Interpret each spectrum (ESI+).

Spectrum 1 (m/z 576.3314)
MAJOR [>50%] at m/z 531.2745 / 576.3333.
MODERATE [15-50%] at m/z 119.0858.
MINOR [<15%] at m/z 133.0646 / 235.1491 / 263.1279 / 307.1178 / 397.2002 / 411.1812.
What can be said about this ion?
Mass differences fit C2H7N to 531.2745. Small ions: 119.0858 C9H11+. Tentative formulas, best first: C28H51NO9P+, score 0.26; C35H46NO6+, score 0.20. Retention 168 s.

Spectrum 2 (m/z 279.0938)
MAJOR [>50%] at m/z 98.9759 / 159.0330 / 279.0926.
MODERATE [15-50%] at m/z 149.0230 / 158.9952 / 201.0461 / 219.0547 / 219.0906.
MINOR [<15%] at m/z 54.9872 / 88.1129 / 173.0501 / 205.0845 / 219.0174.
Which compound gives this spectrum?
Likely metal adduct ion. Confidence 0.62. Retention 175 s.

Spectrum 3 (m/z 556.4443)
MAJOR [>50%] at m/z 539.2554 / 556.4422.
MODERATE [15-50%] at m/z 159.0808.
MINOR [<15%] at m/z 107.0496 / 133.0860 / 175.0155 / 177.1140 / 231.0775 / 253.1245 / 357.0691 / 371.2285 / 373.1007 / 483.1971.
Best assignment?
Fragments: 371.2285 C16H35O9+, 159.0808 C11H11O+. Ion formula probably C28H62NO9+. Retention 176 s.

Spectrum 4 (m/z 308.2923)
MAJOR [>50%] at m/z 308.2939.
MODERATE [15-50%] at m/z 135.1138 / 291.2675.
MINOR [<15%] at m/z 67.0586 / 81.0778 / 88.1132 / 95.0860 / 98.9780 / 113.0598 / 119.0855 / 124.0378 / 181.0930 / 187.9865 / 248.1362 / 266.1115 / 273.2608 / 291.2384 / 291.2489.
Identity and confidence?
Mass differences fit NH3 to 291.2675. Small ions: 95.0860 C7H11+, 88.1132 C5H14N+. Retention 173 s.

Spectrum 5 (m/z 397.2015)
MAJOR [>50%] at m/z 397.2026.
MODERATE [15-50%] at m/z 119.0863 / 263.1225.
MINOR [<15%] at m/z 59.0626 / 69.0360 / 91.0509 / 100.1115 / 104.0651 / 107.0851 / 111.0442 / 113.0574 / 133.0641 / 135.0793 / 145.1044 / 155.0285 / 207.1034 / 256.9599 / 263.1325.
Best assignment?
The ion is C24H29O5+. A better scan would help confirm this. Confidence 0.96. Retention 181 s.

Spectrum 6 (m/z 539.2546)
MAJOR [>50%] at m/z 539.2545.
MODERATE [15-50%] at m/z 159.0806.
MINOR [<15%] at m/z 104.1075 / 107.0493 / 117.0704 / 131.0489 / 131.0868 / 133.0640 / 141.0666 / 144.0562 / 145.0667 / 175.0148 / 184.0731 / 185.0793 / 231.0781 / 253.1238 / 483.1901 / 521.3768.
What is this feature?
Small ions: 131.0868 C10H11+, 104.1075 C5H14NO+. Retention 174 s.

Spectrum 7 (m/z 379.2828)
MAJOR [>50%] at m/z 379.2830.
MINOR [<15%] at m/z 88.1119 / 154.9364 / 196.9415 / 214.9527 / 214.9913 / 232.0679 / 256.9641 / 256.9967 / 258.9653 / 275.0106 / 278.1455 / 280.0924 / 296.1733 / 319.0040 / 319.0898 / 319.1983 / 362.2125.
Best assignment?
Ion formula probably C21H40NaO4+. This ion alone may not settle the call. Retention 176 s.

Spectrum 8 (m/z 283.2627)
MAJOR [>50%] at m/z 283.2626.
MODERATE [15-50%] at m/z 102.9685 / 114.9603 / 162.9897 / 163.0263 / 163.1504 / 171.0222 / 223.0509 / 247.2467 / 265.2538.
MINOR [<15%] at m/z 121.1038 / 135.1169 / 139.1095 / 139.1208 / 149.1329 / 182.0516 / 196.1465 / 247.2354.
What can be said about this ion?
Fragments: 265.2538 C18H33O+, 149.1329 C11H17+, 135.1169 C10H15+. The ion is C18H35O2+. Retention 183 s.

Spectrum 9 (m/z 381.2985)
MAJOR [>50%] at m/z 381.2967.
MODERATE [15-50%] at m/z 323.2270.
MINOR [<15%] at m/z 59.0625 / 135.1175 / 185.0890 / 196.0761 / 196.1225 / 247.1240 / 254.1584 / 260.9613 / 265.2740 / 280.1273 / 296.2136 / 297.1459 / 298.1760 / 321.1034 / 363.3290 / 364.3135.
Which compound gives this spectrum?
Ion formula probably C21H42NaO4+. This ion alone may not settle the call. Retention 186 s.

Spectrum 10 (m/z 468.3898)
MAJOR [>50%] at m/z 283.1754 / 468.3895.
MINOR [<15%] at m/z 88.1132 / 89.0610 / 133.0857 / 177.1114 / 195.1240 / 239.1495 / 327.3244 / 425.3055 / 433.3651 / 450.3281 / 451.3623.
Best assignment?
Mass differences fit NH3 to 451.3623. Assigned ions: 451.3623 C24H51O7+, 283.1754 C12H27O7+. Tentatively Hexaethylene glycol monododecyl ether, CCCCCCCCCCCCOCCOCCOCCOCCOCCOCCO or a related isomer (C24H50O7, [M+NH4]+). Class: Organooxygen compounds. Confidence 0.51. Retention 173 s.
Candidates for C24H50O7 [M+NH4]+, with the chance of each: Hexaethylene glycol monododecyl ether, CCCCCCCCCCCCOCCOCCOCCOCCOCCOCCO 0.27 | CCCCCCCCCCC(C)OCCOCCOCCOCCOCCOCCO (in silico) 0.04 | CCCCCCCC(CCCC)OCCOCCOCCOCCOCCOCCO 0.03 | something else 0.66

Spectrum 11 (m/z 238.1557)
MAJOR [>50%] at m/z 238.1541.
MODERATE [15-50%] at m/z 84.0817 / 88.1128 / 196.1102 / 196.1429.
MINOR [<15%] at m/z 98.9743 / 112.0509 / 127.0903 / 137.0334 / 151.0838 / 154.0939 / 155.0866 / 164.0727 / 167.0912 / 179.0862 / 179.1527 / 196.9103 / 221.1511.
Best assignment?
Small ions: 88.1128 C5H14N+, 84.0817 C5H10N+. Often a marker: 84.0817 (lysine or pipecolate immonium); isomers are possible. Retention 175 s.

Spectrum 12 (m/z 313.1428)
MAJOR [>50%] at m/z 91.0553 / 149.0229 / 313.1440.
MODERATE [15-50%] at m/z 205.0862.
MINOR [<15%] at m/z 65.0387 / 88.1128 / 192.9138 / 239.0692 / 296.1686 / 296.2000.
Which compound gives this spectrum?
Fragments: 149.0229 C8H5O3+, 91.0553 C7H7+. [M+H]+ of C19H20O4; probably Benzyl butyl phthalate, CCCCOC(=O)c1ccccc1C(=O)OCc1ccccc1 or a near isomer. Confidence 0.81. Retention 170 s.
Candidates for C19H20O4 [M+H]+, with the chance of each: Benzyl butyl phthalate, CCCCOC(=O)c1ccccc1C(=O)OCc1ccccc1 0.45 | something else 0.55

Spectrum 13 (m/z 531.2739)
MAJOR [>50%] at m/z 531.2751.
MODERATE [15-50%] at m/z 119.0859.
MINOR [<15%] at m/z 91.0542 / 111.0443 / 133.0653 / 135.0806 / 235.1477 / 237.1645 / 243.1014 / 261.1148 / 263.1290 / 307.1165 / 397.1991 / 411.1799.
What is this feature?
Ion formula probably C33H39O6+. This ion alone may not settle the call. Confidence 0.76. Retention 184 s.

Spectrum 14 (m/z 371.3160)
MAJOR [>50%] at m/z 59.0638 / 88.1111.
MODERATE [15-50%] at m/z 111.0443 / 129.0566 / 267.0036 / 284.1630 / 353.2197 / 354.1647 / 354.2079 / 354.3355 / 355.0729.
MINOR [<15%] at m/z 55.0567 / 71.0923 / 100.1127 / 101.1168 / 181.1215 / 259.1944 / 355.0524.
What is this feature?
Ion formula probably C22H43O4+. This spectrum alone may not be enough to confirm it. Retention 173 s.

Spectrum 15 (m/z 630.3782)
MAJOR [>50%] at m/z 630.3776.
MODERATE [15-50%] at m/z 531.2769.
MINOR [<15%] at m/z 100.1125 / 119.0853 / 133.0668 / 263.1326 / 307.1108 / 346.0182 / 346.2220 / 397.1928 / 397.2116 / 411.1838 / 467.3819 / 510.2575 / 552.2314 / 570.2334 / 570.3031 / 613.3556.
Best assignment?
Small ions: 119.0853 C9H11+, 100.1125 C6H14N+. Retention 185 s.

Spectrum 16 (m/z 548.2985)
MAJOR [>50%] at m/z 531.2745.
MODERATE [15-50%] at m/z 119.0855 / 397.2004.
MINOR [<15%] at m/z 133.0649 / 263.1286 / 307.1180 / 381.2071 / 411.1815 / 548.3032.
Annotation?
Mass differences fit NH3 to 531.2745. Peaks explained: 531.2745 C33H39O6+, 119.0855 C9H11+. C33H42NO6+; most likely C33H38O6 as [M+NH4]+. No structure assigned. Confidence 0.90. Retention 172 s.

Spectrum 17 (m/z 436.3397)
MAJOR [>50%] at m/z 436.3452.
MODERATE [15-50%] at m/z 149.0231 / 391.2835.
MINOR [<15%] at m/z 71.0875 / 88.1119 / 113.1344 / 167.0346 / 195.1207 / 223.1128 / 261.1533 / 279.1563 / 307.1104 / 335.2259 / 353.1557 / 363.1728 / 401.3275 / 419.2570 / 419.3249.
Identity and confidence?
Mass differences fit C2H7N to 391.2835. C26H46NO4+; most likely C26H42O4 as [M+NH4]+. No structure assigned. Class: Benzene and substituted derivatives. A better scan would help confirm this. Confidence 0.81. Retention 171 s.

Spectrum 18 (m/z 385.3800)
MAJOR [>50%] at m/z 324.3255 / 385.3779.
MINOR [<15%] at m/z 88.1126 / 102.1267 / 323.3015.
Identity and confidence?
Tentative formulas, best first: C23H49N2O2+, score 0.37. Retention 178 s.

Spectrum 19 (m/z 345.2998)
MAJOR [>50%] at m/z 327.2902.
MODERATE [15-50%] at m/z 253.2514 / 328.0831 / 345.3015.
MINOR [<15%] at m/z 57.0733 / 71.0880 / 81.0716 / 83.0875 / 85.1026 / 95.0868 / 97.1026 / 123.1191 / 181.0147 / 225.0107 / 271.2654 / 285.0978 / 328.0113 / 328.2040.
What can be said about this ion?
Mass differences fit H2O to 327.2902. C20H41O4+; most likely C20H40O4 as [M+H]+. No structure assigned. A better scan would help confirm this. Confidence 0.84. Retention 183 s.

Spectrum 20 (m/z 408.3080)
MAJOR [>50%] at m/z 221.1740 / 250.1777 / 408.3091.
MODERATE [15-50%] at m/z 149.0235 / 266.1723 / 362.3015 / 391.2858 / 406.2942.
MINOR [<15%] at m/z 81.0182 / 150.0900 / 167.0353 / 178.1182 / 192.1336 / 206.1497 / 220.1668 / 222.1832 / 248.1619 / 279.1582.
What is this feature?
Mass differences fit CH2O2 to 362.3015. Ion formula probably C24H42NO4+. A better scan would help confirm this. Retention 181 s.

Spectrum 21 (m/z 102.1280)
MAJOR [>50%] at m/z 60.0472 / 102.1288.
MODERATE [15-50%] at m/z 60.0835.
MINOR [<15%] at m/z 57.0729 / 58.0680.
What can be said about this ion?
Ion formula probably C6H16N+. Retention 182 s.

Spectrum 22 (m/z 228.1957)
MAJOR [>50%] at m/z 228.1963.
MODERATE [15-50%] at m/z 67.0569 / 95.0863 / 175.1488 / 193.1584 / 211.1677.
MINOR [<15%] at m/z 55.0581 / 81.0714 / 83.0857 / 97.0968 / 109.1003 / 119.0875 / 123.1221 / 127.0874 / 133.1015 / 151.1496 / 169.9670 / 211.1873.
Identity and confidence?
Mass differences fit H2O + NH3 to 193.1584. The ion is C13H26NO2+. A better scan would help confirm this. Retention 180 s.

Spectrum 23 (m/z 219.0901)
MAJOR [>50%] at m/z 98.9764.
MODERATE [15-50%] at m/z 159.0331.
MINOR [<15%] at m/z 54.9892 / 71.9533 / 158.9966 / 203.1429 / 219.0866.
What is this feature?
Likely metal adduct ion. Confidence 0.71. Retention 172 s.

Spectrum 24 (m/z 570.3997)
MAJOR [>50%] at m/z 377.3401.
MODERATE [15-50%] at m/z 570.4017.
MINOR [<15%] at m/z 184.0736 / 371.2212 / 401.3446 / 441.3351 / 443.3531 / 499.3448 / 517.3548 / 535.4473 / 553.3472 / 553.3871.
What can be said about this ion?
Assigned ions: 517.3548 C31H49O6+, 377.3401 C25H45O2+. Tentatively CCCCCCCCCCCCCCCCCCCc1cc(O)cc(OC2OC(C(=O)O)C(O)C(O)C2O)c1 or a related isomer (C31H52O8, [M+NH4]+). Confidence 0.68. Retention 178 s.
Candidates for C31H52O8 [M+NH4]+, with the chance of each: CCCCCCCCCCCCCCCCCCCc1cc(O)cc(OC2OC(C(=O)O)C(O)C(O)C2O)c1 0.68 | something else 0.32

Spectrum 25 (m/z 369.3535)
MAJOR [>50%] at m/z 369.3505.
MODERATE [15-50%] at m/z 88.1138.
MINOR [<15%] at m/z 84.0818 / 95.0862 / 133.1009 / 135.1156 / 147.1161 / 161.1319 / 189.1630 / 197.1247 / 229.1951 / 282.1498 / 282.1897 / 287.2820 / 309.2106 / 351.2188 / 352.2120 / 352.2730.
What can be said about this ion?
Small ions: 133.1009 C10H13+, 95.0862 C7H11+, 84.0818 C5H10N+. Often a marker: 84.0818 (lysine or pipecolate immonium); isomers are possible. Retention 175 s.

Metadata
Sample origin: Rattus norvegicus
Sex: Male
Treatment: untrained control
Strain: low capacity runner (LCR)
Method: RP LC-QTOF
Material: plasma
Time: 4 week of age
Study: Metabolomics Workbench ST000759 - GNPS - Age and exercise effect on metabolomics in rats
